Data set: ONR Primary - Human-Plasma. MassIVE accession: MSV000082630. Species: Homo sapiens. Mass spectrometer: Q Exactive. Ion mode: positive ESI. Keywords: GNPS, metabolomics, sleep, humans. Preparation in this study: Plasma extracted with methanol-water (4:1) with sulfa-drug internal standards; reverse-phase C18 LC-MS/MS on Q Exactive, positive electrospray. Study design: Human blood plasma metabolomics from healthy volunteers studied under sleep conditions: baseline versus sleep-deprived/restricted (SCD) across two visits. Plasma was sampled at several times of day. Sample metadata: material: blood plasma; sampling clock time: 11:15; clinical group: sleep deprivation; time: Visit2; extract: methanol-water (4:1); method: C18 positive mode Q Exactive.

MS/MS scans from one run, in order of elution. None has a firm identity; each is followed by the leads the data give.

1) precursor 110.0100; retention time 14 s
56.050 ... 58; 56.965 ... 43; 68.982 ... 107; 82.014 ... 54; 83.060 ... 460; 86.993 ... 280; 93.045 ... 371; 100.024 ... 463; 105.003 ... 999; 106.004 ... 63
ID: Unassigned.

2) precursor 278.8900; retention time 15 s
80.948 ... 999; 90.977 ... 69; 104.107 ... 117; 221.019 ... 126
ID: Reads as inorganic or metal-containing ion.

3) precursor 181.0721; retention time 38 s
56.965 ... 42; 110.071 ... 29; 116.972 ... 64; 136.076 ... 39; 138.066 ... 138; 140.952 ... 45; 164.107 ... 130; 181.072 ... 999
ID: [M+H]+ of C7H8N4O2; best candidate, uncertain: Theobromine, Cn1cnc2c1c(=O)[nH]c(=O)n2C.

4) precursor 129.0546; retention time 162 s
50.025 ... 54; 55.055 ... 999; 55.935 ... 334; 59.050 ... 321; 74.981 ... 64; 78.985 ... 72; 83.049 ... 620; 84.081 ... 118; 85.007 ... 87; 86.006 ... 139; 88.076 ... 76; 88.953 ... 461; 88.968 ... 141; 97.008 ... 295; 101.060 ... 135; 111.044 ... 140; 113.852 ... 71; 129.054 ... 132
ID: Neutral losses: H2O to 111.044, CO to 101.060, CH2O2 to 83.049, C2H2O3 to 55.055. Fragments with one fitting formula: 111.044 C6H7O2+, 101.060 C5H9O2+, 83.049 C5H7O+, 59.050 C3H7O+.

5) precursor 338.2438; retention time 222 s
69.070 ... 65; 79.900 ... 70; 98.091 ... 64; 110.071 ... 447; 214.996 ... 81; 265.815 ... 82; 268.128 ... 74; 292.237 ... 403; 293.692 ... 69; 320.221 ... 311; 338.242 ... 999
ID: [M+H]+ of C18H31N3O3; a weak lead is 2-(dodecanoylamino)-3-(1H-imidazol-5-yl)propanoic acid, CCCCCCCCCCCC(=O)NC(Cc1cnc[nH]1)C(=O)O or something close to it. Likely class: Carboxylic acids and derivatives. A better scan would help confirm this.
Annotated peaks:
- 69.070 = C5H9+
- 110.071 = C5H8N3+
- 292.237 = C17H30N3O+ (CH2O2 lost)
- 338.242 = C18H32N3O3+ (precursor)
Structure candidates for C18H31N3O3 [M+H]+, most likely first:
- 2-(dodecanoylamino)-3-(1H-imidazol-5-yl)propanoic acid, CCCCCCCCCCCC(=O)NC(Cc1cnc[nH]1)C(=O)O 0.56
- other 0.44

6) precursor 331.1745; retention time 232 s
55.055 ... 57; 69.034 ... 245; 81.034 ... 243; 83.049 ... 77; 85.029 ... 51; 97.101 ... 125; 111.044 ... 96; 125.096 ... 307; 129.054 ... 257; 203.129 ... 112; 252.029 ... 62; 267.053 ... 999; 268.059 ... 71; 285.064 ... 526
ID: Best ion formula, uncertain: C16H27O7+. A better scan would help confirm this. Some main peaks are unassigned, so the spectrum may be mixed.

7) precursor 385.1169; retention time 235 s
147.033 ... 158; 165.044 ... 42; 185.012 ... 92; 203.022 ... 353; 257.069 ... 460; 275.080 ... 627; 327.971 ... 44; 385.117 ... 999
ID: Reads as metal adduct ion.

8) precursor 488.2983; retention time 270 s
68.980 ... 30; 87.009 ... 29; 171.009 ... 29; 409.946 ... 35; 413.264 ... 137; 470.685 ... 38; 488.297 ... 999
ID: Best ion formula, uncertain: C26H43NNaO6+.
